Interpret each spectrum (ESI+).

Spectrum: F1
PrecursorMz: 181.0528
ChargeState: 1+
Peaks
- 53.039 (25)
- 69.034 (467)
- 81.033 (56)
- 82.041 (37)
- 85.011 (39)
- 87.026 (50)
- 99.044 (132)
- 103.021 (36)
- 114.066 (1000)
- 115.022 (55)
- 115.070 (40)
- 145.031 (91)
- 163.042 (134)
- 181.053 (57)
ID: Unassigned. Elutes at 9.3 min.

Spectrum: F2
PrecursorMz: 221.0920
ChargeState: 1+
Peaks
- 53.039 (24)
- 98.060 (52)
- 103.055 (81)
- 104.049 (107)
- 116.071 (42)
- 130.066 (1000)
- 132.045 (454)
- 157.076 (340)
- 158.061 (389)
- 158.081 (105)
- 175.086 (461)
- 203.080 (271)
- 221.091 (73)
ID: By mass alone: 157.076 C10H9N2+, 104.049 C7H6N+, 98.060 C5H8NO+. Elutes at 9.3 min.

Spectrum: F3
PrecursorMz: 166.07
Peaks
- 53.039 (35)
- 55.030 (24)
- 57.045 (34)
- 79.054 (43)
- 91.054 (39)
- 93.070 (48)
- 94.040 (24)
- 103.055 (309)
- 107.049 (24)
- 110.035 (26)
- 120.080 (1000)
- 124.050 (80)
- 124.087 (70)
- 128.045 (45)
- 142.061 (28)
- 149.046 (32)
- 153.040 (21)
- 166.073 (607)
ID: By mass alone: 103.055 C8H7+. Elutes at 9.3 min.

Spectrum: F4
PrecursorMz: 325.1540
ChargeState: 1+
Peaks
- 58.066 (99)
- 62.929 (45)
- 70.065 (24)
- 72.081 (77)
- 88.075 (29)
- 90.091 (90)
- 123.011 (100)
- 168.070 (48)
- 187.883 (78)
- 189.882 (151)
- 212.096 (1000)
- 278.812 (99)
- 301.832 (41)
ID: By mass alone: 90.091 C4H12NO+, 72.081 C4H10N+, 58.066 C3H8N+. Elutes at 9.3 min.

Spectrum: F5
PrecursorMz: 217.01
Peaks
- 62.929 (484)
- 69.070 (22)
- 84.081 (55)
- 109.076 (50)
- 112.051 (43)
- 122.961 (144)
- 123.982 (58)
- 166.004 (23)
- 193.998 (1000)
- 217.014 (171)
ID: No confident match or formula. Elutes at 9.3 min.

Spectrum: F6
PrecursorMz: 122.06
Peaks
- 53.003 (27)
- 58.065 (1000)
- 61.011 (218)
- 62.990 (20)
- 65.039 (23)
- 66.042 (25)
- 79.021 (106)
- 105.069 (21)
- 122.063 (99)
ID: By mass alone: 58.065 C3H8N+. Elutes at 9.3 min.

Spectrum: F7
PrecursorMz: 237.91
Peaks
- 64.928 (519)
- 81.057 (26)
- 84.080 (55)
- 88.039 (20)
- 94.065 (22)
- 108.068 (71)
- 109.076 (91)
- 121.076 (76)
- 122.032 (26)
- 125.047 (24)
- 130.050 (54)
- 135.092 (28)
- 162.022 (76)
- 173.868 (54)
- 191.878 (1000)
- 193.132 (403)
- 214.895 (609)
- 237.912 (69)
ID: Reads as inorganic or metal-containing ion. (p = 0.80). Elutes at 9.3 min.

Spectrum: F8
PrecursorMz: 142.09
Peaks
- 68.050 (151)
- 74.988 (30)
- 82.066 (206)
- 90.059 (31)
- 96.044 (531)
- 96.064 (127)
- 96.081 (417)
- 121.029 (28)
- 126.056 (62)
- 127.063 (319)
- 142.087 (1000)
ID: Unassigned. Elutes at 9.3 min.

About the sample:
Source: Homo sapiens
Instrument: Q Exactive
Preparation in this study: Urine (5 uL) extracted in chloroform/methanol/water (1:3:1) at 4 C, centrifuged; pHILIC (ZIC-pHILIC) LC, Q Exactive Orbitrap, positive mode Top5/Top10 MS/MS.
Smoking: ExSmoker
Material: urine
Extract: chloroform/methanol/water (1:3:1)
Method: pHILIC, Q Exactive, positive mode MS/MS
Clinical group: resistant hypertension patients
Study: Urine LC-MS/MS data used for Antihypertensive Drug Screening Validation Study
